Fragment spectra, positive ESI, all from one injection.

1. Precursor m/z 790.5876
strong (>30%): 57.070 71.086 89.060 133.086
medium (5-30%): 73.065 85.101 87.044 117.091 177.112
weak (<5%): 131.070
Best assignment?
Ion C39H84NO14+, likely [M+NH4]+ of C39H80O14; structure open. Class: Organooxygen compounds. Eluted at 7.1 min.
Fragment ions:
- 177.112: C8H17O4+
- 133.086: C6H13O3+
- 131.070: C6H11O3+
- 117.091: C6H13O2+
- 89.060: C4H9O2+
- 87.044: C4H7O2+
- 85.101: C6H13+
- 73.065: C4H9O+
- 71.086: C5H11+
- 57.070: C4H9+
Chance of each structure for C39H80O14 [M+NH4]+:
- CCCCCCCCCCCCCOCCOCCOCCOCCOCCOCCOCCOCCOCCOCCOCCOCCOCCO, p=0.26
- CC(C)CCCCCCCCCCOCCOCCOCCOCCOCCOCCOCCOCCOCCOCCOCCOCCOCCO, p=0.05
- something else, p=0.69

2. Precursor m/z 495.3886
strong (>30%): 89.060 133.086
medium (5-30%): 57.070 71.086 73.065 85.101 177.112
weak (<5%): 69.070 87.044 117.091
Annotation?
[M+H]+ of C26H54O8; a weak lead is Dodecylheptaglycol, CCCCCCCCCCCCOCCOCCOCCOCCOCCOCCOCCO or something close to it. Class: Organooxygen compounds. Eluted at 7.1 min.
Fragment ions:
- 177.112: C8H17O4+
- 133.086: C6H13O3+
- 89.060: C4H9O2+
- 87.044: C4H7O2+
- 85.101: C6H13+
- 73.065: C4H9O+
- 71.086: C5H11+
- 57.070: C4H9+
Chance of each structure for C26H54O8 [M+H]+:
- Dodecylheptaglycol, CCCCCCCCCCCCOCCOCCOCCOCCOCCOCCOCCO, p=0.51
- something else, p=0.49

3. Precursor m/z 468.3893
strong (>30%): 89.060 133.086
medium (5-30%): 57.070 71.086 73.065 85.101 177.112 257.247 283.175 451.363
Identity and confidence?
[M+NH4]+ of C24H50O7; a weak lead is Hexaethylene glycol monododecyl ether, CCCCCCCCCCCCOCCOCCOCCOCCOCCOCCO or something close to it. Class: Organooxygen compounds. Eluted at 7.2 min.
Fragment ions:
- 451.363: C24H51O7+ (loss of NH3)
- 283.175: C12H27O7+
- 257.247: C16H33O2+
- 85.101: C6H13+
- 73.065: C4H9O+
- 71.086: C5H11+
- 57.070: C4H9+
Chance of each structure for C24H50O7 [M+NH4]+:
- Hexaethylene glycol monododecyl ether, CCCCCCCCCCCCOCCOCCOCCOCCOCCOCCO, p=0.57
- something else, p=0.43

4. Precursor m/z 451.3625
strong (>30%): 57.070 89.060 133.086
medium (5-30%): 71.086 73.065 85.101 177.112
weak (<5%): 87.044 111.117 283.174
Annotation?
[M+H]+ of C24H50O7; a weak lead is Hexaethylene glycol monododecyl ether, CCCCCCCCCCCCOCCOCCOCCOCCOCCOCCO or something close to it. Class: Organooxygen compounds. Eluted at 7.2 min.
Fragment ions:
- 85.101: C6H13+
- 73.065: C4H9O+
- 71.086: C5H11+
- 57.070: C4H9+
Chance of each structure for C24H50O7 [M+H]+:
- Hexaethylene glycol monododecyl ether, CCCCCCCCCCCCOCCOCCOCCOCCOCCOCCO, p=0.56
- something else, p=0.44

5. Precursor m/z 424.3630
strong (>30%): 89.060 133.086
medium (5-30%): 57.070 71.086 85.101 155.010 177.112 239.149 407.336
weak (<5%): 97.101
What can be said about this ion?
[M+NH4]+ of C22H46O6; a weak lead is Laureth-5, CCCCCCCCCCCCOCCOCCOCCOCCOCCO or something close to it. Class: Organooxygen compounds. Eluted at 7.2 min.
Fragment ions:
- 407.336: C22H47O6+ (loss of NH3)
- 239.149: C10H23O6+
- 97.101: C7H13+
- 85.101: C6H13+
- 71.086: C5H11+
- 57.070: C4H9+
Chance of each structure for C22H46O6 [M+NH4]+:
- Laureth-5, CCCCCCCCCCCCOCCOCCOCCOCCOCCO, p=0.62
- CCCCCC(C)CCCCCOCCOCCOCCOCCOCCO, p=0.07
- CCCCCCCCC(C)CCOCCOCCOCCOCCOCCO, p=0.06
- CCCCCCC(C)CCCCOCCOCCOCCOCCOCCO, p=0.03
- something else, p=0.22

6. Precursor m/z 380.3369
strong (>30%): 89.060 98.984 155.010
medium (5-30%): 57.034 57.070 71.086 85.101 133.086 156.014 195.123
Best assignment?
Ion formula C20H46NO5+; adduct and structure open. Much of the strong signal is not assigned to this ion. Eluted at 7.2 min.

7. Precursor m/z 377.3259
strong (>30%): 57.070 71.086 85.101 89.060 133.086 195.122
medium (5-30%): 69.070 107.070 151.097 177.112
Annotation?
[M+H]+ of C21H44O5; a weak lead is 2-[2-[2-(2-tridecoxyethoxy)ethoxy]ethoxy]ethanol, CCCCCCCCCCCCCOCCOCCOCCOCCO or something close to it. Class: Organooxygen compounds. Eluted at 7.2 min.
Fragment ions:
- 195.122: C8H19O5+
- 151.097: C6H15O4+
- 107.070: C4H11O3+
- 85.101: C6H13+
- 71.086: C5H11+
- 69.070: C5H9+
- 57.070: C4H9+
Chance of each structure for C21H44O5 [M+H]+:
- 2-[2-[2-(2-tridecoxyethoxy)ethoxy]ethoxy]ethanol, CCCCCCCCCCCCCOCCOCCOCCOCCO, p=0.58
- something else, p=0.42

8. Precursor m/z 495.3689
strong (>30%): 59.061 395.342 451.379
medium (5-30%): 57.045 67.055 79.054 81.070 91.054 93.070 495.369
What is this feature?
Precursor loses CO2 to 451.379. By mass alone: 93.070 C7H9+, 91.054 C7H7+, 81.070 C6H9+, 79.054 C6H7+, 67.055 C5H7+, 59.061 C2H7N2+. Ranked ion formulas (unconfirmed): C30H47N4O2+ (96% of fragment height). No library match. Eluted at 7.3 min.

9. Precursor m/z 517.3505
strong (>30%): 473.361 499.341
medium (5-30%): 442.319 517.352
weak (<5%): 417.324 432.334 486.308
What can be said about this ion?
Best ion formula, uncertain: C29H50NaO6+. This ion alone may not settle the call. Eluted at 7.3 min.
Fragment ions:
- 517.352: precursor
- 499.341: C29H48NaO5+ (loss of H2O)
- 473.361: C28H50NaO4+ (loss of CO2)

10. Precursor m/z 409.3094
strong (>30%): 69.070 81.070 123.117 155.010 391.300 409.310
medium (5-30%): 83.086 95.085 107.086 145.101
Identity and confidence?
Ion formula C28H41O2+; adduct and structure open. This scan alone may not settle the call. Eluted at 7.3 min.
Fragment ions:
- 409.310: precursor
- 391.300: C28H39O+ (loss of H2O)
- 145.101: C11H13+
- 123.117: C9H15+
- 107.086: C8H11+
- 95.085: C7H11+
- 83.086: C6H11+
- 81.070: C6H9+
- 69.070: C5H9+

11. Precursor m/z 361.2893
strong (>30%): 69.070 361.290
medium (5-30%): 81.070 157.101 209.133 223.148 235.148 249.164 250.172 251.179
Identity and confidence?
Best ion formula, uncertain: C27H37+. Eluted at 7.3 min.
Fragment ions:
- 361.290: precursor
- 251.179: C19H23+
- 250.172: C19H22+•
- 249.164: C19H21+
- 235.148: C18H19+
- 223.148: C17H19+
- 209.133: C16H17+
- 157.101: C12H13+
- 81.070: C6H9+
- 69.070: C5H9+

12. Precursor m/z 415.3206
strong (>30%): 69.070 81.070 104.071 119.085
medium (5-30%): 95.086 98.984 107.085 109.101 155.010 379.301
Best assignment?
Ion C27H43O3+, likely [M+H]+ of C27H42O3; structure open. Class: Steroids and steroid derivatives. Eluted at 7.4 min.
Fragment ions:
- 119.085: C9H11+
- 109.101: C8H13+
- 107.085: C8H11+
- 95.086: C7H11+
- 81.070: C6H9+
- 69.070: C5H9+
Chance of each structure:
- CC(C)=CCCC(C)C1CCC2C1(C)CCC1C23C=CC2(CC(O)CCC12C)OO3 as [M+H]+, p=0.44
- CC1=C(C=CC2=CCCC3(C)C2CCC3C(C)CCCC(C)(C)O)CC(O)CC1=O as [M+H]+, p=0.06
- Calcitetrol, C=C1C(=CC=C2CCCC3(C)C2CCC3C(C)CCC(O)C(C)(C)O)CC(O)CC1O as [M+H-H2O]+, p=0.04
- something else, p=0.46

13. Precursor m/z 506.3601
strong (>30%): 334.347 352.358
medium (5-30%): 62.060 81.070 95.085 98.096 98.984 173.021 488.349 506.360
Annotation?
Tentatively the lipid LPE O-21:2 (C26H52NO6P, [M+H]+). Eluted at 7.4 min.
Fragment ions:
- 506.360: precursor
- 488.349: C26H51NO5P+ (loss of H2O)
- 352.358: C23H46NO+
- 334.347: C23H44N+
- 173.021: C3H10O6P+
- 98.984: H4O4P+
- 98.096: C6H12N+
- 95.085: C7H11+
- 81.070: C6H9+
- 62.060: C2H8NO+

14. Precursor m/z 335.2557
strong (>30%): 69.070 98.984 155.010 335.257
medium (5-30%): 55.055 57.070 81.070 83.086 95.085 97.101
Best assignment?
Ion formula C19H36NaO3+; adduct and structure open. Class: Fatty Acyls. This ion alone may not settle the call. Eluted at 7.4 min.
Fragment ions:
- 335.257: precursor
- 97.101: C7H13+
- 95.085: C7H11+
- 83.086: C6H11+
- 81.070: C6H9+
- 69.070: C5H9+
- 57.070: C4H9+
- 55.055: C4H7+

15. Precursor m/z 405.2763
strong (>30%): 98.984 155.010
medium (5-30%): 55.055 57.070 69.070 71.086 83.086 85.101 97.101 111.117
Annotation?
Best ion formula, uncertain: C21H42O5P+. Eluted at 7.5 min.
Fragment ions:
- 155.010: C3H8O5P+
- 111.117: C8H15+
- 98.984: H4O4P+
- 97.101: C7H13+
- 85.101: C6H13+
- 83.086: C6H11+
- 71.086: C5H11+
- 69.070: C5H9+
- 57.070: C4H9+
- 55.055: C4H7+
Chance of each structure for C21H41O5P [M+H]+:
- 1-o-(9z-octadecenyl)-glycero-2,3-cyclic-phosphate, CCCCCCCCC=CCCCCCCCCOCC1COP(=O)(O)O1, p=0.19
- something else, p=0.81

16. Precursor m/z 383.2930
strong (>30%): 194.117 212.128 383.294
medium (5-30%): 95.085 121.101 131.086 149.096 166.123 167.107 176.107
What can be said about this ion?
Best ion formula, uncertain: C26H39O2+. This scan alone may not settle the call. Much of the strong signal is not assigned to this ion. Eluted at 7.5 min.

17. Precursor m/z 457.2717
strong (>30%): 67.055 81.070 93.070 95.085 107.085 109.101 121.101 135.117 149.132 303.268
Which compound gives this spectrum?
Best ion formula, uncertain: C26H42KO4+. This ion alone may not settle the call. Eluted at 7.5 min.
Fragment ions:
- 303.268: C21H35O+
- 149.132: C11H17+
- 135.117: C10H15+
- 109.101: C8H13+
- 107.085: C8H11+
- 95.085: C7H11+
- 93.070: C7H9+
- 81.070: C6H9+
- 67.055: C5H7+

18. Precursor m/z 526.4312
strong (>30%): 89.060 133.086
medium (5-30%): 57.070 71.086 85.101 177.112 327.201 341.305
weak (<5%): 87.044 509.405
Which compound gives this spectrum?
[M+NH4]+ of C27H56O8; a weak lead is CCCCCCCCCCCCCOCCOCCOCCOCCOCCOCCOCCO or something close to it. Class: Organooxygen compounds. Eluted at 7.5 min.
Fragment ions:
- 327.201: C14H31O8+
- 85.101: C6H13+
- 71.086: C5H11+
- 57.070: C4H9+
Chance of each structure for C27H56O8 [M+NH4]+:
- CCCCCCCCCCCCCOCCOCCOCCOCCOCCOCCOCCO, p=0.69
- CC(C)CCCCCCCCCCOCCOCCOCCOCCOCCOCCOCCO, p=0.04
- something else, p=0.27

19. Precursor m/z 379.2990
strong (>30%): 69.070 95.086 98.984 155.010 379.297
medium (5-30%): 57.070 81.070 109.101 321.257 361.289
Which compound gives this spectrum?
Precursor loses H2O to 361.289. By mass alone: 109.101 C8H13+, 95.086 C7H11+, 81.070 C6H9+, 69.070 C5H9+, 57.070 C4H9+. No formula scored well. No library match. Eluted at 7.6 min.

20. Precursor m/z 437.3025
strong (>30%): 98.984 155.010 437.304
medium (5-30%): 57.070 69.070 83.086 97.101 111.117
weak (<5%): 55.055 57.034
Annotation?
Tentatively the lipid LPA O-19:1 (C22H45O6P, [M+H]+). Eluted at 7.6 min.
Fragment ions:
- 437.304: precursor
- 155.010: C3H8O5P+
- 111.117: C8H15+
- 98.984: H4O4P+
- 97.101: C7H13+
- 83.086: C6H11+
- 69.070: C5H9+
- 57.070: C4H9+
- 57.034: C3H5O+
- 55.055: C4H7+

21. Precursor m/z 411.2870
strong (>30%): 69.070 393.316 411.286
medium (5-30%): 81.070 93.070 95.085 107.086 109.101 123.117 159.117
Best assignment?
Ion formula C25H40NaO3+; adduct and structure open. Class: Prenol lipids. This ion alone may not settle the call. Eluted at 7.6 min.
Fragment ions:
- 411.286: precursor
- 159.117: C12H15+
- 123.117: C9H15+
- 109.101: C8H13+
- 107.086: C8H11+
- 95.085: C7H11+
- 93.070: C7H9+
- 81.070: C6H9+
- 69.070: C5H9+

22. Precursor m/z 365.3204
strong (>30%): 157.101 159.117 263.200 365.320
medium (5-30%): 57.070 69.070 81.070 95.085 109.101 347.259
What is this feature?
Ion formula C27H41+; adduct and structure open. This ion alone may not settle the call. Eluted at 7.6 min.
Fragment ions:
- 365.320: precursor
- 159.117: C12H15+
- 157.101: C12H13+
- 109.101: C8H13+
- 95.085: C7H11+
- 81.070: C6H9+
- 69.070: C5H9+
- 57.070: C4H9+

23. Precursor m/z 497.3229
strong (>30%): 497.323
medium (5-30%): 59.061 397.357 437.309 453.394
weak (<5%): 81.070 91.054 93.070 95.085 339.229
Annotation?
Best ion formula, uncertain: C29H46NaO5+. This scan alone may not settle the call. Eluted at 7.6 min.

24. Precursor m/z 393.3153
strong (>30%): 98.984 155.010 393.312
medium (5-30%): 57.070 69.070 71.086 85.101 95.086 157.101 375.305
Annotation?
Ion formula C28H41O+; adduct and structure open. This scan alone may not settle the call. Much of the strong signal is not assigned to this ion. Eluted at 7.7 min.

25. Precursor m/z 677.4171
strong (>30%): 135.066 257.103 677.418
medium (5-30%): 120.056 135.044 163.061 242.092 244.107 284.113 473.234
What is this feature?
By mass alone: 135.066 C6H7N4+, 120.056 C6H6N3+. No formula scored well. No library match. Eluted at 7.7 min.

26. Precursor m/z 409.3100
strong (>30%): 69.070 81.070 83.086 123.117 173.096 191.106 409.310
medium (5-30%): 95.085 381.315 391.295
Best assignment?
Ion formula C28H41O2+; adduct and structure open. This scan alone may not settle the call. Eluted at 7.7 min.
Fragment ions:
- 409.310: precursor
- 381.315: C27H41O+ (loss of CO)
- 191.106: C12H15O2+
- 173.096: C12H13O+
- 123.117: C9H15+
- 95.085: C7H11+
- 83.086: C6H11+
- 81.070: C6H9+
- 69.070: C5H9+

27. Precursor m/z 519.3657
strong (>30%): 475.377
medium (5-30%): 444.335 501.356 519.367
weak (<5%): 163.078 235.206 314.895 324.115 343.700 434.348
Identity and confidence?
Precursor loses H2O to 501.356, C2H5NO2 to 444.335. No formula scored well. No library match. Eluted at 7.7 min.

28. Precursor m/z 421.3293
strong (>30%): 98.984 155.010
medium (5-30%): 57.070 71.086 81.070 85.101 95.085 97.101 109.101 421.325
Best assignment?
By mass alone: 109.101 C8H13+, 97.101 C7H13+, 95.085 C7H11+, 85.101 C6H13+, 81.070 C6H9+, 71.086 C5H11+, 57.070 C4H9+. Ranked ion formulas (unconfirmed): C24H46NaO4+ (98% of fragment height). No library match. Eluted at 7.8 min.

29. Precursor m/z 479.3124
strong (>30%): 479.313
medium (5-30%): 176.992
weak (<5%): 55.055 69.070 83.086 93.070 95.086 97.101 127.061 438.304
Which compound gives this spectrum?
Best ion formula, uncertain: C29H44NaO4+. This ion alone may not settle the call. Eluted at 7.8 min.

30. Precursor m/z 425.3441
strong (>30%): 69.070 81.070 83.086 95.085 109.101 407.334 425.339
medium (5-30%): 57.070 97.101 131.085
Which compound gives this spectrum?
Precursor loses H2O to 407.334. By mass alone: 131.085 C10H11+, 109.101 C8H13+, 97.101 C7H13+, 95.085 C7H11+, 83.086 C6H11+, 81.070 C6H9+, 69.070 C5H9+, 57.070 C4H9+. No formula scored well. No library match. Eluted at 7.8 min.

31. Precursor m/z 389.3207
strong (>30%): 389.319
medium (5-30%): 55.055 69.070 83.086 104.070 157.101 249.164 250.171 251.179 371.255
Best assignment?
Best ion formula, uncertain: C29H41+. Eluted at 7.8 min.
Fragment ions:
- 389.319: precursor
- 251.179: C19H23+
- 250.171: C19H22+•
- 249.164: C19H21+
- 157.101: C12H13+
- 83.086: C6H11+
- 69.070: C5H9+
- 55.055: C4H7+

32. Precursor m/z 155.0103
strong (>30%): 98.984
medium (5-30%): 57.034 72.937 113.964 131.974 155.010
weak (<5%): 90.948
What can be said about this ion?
Ion formula C3H8O5P+; adduct and structure open. Eluted at 7.8 min.
Fragment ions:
- 155.010: precursor
- 98.984: H4O4P+ (loss of C3H4O)
- 57.034: C3H5O+ (loss of H3PO4)
Chance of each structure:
- Glycerol 3-phosphate, O=P(O)(O)OCC(O)CO as [M+H-H2O]+, p=0.30
- glycerol 1,2-cyclic phosphate, O=P1(O)OCC(CO)O1 as [M+H]+, p=0.04
- something else, p=0.66

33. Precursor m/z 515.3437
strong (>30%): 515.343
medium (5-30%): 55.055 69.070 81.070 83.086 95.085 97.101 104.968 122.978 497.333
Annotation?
Precursor loses H2O to 497.333. By mass alone: 97.101 C7H13+, 95.085 C7H11+, 83.086 C6H11+, 81.070 C6H9+, 69.070 C5H9+, 55.055 C4H7+. No formula scored well. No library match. Eluted at 7.9 min.

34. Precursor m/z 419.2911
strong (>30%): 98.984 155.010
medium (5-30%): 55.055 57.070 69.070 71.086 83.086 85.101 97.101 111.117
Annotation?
By mass alone: 111.117 C8H15+, 97.101 C7H13+, 85.101 C6H13+, 83.086 C6H11+, 71.086 C5H11+, 69.070 C5H9+, 57.070 C4H9+, 55.055 C4H7+. Ranked ion formulas (unconfirmed): C22H44O5P+ (100% of fragment height). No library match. Eluted at 7.9 min.

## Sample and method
Source given for the study: environmental samples
Acquired on: Q Exactive
Study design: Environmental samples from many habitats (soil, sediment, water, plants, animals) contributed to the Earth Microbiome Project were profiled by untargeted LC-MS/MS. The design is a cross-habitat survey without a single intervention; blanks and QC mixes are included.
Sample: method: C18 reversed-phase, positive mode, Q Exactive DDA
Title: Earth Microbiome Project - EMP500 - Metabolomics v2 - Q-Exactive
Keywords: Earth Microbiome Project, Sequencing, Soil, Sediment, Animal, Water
